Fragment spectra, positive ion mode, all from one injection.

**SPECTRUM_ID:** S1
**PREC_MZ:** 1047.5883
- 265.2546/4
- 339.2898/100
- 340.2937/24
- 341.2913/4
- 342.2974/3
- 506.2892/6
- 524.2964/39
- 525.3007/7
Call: Tentative composition C48H93N2O18P2+. Confidence 0.58. Retention 399 s.

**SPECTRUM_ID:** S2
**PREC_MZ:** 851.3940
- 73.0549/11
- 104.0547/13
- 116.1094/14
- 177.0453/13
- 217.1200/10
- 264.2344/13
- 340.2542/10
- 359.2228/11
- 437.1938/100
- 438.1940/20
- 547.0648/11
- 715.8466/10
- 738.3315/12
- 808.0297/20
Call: Tentative composition C48H60NaO12+. This scan alone may not settle the call. Confidence 0.77. Retention 363 s.
Annotated peaks: m/z 359.2228 C22H31O4+

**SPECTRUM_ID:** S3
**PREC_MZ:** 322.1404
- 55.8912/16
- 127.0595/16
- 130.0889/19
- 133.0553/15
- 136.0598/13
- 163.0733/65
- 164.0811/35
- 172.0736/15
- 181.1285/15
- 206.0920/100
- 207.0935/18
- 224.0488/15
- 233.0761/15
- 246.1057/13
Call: [M+H]+ of C15H19N3O5; a weak lead is 3,N4-4-Oxo-2-hexenal-deoxycytidine, CCC(=O)Cc1cn2c(=O)n(C3CC(O)C(CO)O3)ccc2n1 or something close to it. Confidence 0.57. Retention 160 s.
Annotated peaks: m/z 246.1057 C9H16N3O5+ | m/z 206.0920 C10H12N3O2+ | m/z 172.0736 C11H10NO+ | m/z 164.0811 C8H10N3O+ | m/z 136.0598 C4H10NO4+

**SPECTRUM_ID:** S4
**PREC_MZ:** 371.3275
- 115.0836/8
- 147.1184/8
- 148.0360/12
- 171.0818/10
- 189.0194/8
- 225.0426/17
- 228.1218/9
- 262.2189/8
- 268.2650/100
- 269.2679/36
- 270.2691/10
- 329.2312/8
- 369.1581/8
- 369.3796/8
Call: The ion is C21H43N2O3+. This scan alone may not settle the call. Confidence 0.96. Retention 364 s.
Annotated peaks: m/z 268.2650 C17H34NO+

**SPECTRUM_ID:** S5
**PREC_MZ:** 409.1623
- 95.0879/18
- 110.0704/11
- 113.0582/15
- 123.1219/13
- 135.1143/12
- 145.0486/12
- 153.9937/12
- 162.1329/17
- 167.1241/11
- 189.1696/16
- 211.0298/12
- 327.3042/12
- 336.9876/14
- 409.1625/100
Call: Tentative composition C22H26NaO6+. This scan alone may not settle the call. Retention 332 s.

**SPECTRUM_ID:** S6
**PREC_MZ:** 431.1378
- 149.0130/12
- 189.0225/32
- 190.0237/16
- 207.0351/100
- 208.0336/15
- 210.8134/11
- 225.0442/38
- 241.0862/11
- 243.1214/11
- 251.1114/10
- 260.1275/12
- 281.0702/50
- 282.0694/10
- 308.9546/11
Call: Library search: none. Tentative formulas, best first: C20H23N4O5S+ 0.20. Retention 264 s.

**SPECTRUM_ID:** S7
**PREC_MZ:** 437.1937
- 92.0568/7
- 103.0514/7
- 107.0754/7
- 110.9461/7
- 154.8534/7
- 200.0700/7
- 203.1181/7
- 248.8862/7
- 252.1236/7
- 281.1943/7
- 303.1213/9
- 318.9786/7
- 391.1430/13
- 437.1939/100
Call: Tentative composition C24H30NaO6+. This scan alone may not settle the call. Retention 363 s.

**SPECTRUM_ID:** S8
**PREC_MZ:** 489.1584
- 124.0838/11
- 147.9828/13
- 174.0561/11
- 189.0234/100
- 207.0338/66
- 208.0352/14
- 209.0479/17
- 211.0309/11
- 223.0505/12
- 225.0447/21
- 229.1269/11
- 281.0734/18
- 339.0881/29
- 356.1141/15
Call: Reads as siloxane background ion. This scan alone may not settle the call. Confidence 0.93. Retention 256 s.

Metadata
Study organism: Homo sapiens
MS platform: maXis
Preparation in this study: Sputum-derived communities cultured in tubes, sectioned by depth, extracted with solvent; LC-MS/MS on a Bruker maXis.
Treatment: untreated
Material: sputum culture section
Study: 3D WinCF Tubes
